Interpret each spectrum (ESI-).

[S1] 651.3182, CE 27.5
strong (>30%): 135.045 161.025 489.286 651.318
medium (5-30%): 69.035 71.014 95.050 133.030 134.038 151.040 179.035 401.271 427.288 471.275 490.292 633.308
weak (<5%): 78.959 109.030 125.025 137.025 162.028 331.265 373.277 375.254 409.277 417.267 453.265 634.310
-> Mass differences fit H2O to 633.308. Ion formula probably C37H47O10-. Estimated probability 0.78.

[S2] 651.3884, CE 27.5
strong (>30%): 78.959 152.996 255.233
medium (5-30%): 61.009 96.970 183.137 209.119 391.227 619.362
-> Mass differences fit CH4O to 619.362. Tentative formulas, best first: C32H60O11P- (score 0.88, explains 94%). Top candidate: [M-H]- of C32H61O11P.

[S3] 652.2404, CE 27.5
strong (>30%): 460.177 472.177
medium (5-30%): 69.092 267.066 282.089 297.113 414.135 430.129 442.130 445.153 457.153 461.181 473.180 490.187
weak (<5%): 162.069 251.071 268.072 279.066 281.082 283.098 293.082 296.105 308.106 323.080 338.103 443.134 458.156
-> Mass differences fit C6H12O6 to 472.177. Ion formula probably C34H38NO12-. Estimated probability 0.57.

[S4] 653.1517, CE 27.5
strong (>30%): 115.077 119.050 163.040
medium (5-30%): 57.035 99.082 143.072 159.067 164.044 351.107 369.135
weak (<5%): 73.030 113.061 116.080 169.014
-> Ion formula probably C32H29O15-. Estimated probability 0.81.

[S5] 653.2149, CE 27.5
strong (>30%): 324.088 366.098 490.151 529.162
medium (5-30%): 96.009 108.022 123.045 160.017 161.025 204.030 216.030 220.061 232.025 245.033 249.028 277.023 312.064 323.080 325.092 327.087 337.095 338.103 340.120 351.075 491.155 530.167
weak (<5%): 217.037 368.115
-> Ion formula probably C36H33N2O10-. Estimated probability 0.57.
Candidates, with the chance of each: COc1cc(C(=O)C2=C(C(=O)NCCc3ccc(O)cc3)C(O)(c3ccc(O)c(OC)c3)N(CCc3ccc(O)cc3)C2=O)ccc1O as [M-H]- 8%; O=C(CC1CC2c3cc(NC(=O)c4ccc5c(c4)OCO5)ccc3OC2C(CO)O1)NCc1ccc(Oc2ccccc2)cc1 as [M+HCOO]- 3%; none of these 89%

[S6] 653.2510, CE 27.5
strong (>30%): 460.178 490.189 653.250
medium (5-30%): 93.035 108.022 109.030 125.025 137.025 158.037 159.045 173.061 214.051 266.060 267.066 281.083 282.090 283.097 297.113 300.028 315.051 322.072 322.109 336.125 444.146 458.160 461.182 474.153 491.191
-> Ion C37H37N2O9-, likely [M-H]- of C37H38N2O9; structure open. Estimated probability 0.74.

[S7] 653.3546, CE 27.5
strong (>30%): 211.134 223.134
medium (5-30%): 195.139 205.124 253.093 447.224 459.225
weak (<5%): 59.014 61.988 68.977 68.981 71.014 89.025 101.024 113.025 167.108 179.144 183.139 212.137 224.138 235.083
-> Ion C34H53O12-, likely [M-H]- of C34H54O12; structure open. Estimated probability 0.75.

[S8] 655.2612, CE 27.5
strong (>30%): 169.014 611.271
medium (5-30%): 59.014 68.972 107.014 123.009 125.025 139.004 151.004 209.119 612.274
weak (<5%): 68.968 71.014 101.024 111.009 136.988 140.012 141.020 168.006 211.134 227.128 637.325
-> Mass differences fit CO2 to 611.271. Ion formula probably C31H43O15-. Estimated probability 0.80.

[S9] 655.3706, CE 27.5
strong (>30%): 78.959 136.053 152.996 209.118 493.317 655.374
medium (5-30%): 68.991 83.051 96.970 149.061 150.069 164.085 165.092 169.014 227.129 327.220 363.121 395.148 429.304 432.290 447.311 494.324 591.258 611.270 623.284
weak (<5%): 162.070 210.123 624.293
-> Mass differences fit C6H10O5 to 493.317. Fragments with one fitting formula: 83.051 C5H7O-.

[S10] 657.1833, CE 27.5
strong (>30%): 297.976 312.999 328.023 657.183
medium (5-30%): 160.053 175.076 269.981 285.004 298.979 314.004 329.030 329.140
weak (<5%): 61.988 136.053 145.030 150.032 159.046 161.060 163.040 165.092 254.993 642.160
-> Ion C32H33O15-, likely [M-H]- of C32H34O15; structure open. Estimated probability 0.74.

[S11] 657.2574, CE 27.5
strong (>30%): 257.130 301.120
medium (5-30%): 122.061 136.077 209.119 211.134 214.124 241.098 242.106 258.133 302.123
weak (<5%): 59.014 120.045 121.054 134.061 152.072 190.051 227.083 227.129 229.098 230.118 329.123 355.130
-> Ion formula probably C35H37N4O9-. Estimated probability 0.63.

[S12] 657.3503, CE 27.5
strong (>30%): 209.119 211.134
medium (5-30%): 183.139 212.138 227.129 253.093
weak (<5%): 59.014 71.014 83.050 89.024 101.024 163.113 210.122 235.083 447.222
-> Ion C33H53O13-, likely [M-H]- of C33H54O13; structure open. Estimated probability 0.73.

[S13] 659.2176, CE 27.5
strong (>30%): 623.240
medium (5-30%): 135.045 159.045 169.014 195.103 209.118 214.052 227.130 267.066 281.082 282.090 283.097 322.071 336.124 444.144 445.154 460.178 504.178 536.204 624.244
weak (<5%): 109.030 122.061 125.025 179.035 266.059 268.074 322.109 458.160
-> Tentatively Grossamide or its isomer, COc1cc(C2Oc3c(OC)cc(C=CC(=O)NCCc4ccc(O)cc4)cc3C2C(=O)NCCc2ccc(O)cc2)ccc1O or a related isomer (C36H36N2O8, [M+Cl]-). Estimated probability 0.58.
Candidates for C36H36N2O8 [M+Cl]-, with the chance of each: Grossamide or its isomer, COc1cc(C2Oc3c(OC)cc(C=CC(=O)NCCc4ccc(O)cc4)cc3C2C(=O)NCCc2ccc(O)cc2)ccc1O 42%; Cannabisin D, COc1cc(C2c3cc(O)c(OC)cc3C=C(C(=O)NCCc3ccc(O)cc3)C2C(=O)NCCc2ccc(O)cc2)ccc1O 9%; Heliotropamide, COc1cc(C=C2C(=O)N(CCc3ccc(O)cc3)C(c3ccc(O)c(OC)c3)C2C(=O)NCCc2ccc(O)cc2)ccc1O 6%; none of these 43%

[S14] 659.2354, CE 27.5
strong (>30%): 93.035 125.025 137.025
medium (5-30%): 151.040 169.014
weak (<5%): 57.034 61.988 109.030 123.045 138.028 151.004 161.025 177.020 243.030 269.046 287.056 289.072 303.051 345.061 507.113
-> Ion formula probably C33H39O14-. Estimated probability 0.74.

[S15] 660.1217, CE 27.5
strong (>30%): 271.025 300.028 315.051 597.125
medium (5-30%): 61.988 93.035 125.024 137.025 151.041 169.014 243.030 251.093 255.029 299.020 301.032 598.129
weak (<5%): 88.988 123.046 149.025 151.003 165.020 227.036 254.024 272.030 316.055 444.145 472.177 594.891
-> Fragments with one fitting formula: 125.024 C6H5O3-, 93.035 C6H5O-.

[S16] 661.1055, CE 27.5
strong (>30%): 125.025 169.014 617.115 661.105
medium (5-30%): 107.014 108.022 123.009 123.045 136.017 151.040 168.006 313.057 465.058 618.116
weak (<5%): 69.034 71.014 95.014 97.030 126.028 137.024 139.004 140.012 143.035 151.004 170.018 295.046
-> Mass differences fit CO2 to 617.115. Ion C29H25O18-, likely [M-H]- of C29H26O18; structure open. Estimated probability 0.86.
Candidates for C29H26O18 [M-H]-, with the chance of each: COC(=O)C1(O)CC(OC(=O)c2cc(O)c(O)c(O)c2)C(OC(=O)c2cc(O)c(O)c(O)c2)C(OC(=O)c2cc(O)c(O)c(O)c2)C1 16%; C=CC1(OC(=O)c2cc(O)c(O)c(O)c2)OC(COC(=O)c2cc(O)c(O)c(O)c2)C(O)C(OC(=O)c2cc(O)c(O)c(O)c2)C1O 4%; none of these 80%

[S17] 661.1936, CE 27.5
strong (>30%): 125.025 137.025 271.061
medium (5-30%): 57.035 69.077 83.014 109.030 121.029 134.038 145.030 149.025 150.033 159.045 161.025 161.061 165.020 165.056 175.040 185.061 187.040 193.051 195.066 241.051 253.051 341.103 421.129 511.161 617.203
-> Fragments with one fitting formula: 125.025 C6H5O3-, 109.030 C6H5O2-, 83.014 C4H3O2-, 57.035 C3H5O-. Tentative formulas, best first: C35H33O13- (score 0.69, explains 100%). Top candidate: [M-H]- of C35H34O13.

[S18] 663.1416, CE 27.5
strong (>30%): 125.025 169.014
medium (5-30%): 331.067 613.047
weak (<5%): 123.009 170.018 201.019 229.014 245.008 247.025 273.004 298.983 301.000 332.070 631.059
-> Ion formula probably C26H31O20-. Estimated probability 0.80.

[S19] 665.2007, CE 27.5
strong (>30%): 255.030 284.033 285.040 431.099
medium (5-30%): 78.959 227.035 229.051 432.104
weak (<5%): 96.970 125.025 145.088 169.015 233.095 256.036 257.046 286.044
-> Tentative formulas, best first: C31H38O14P- (score 0.67, explains 96%). Top candidate: [M-H]- of C31H39O14P.

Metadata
Source given for the study: Persicaria chinensis
Instrument: Q Exactive
Data set: Reference metabolome of Persicaria chinensis, several tissues, redundant spectra removed
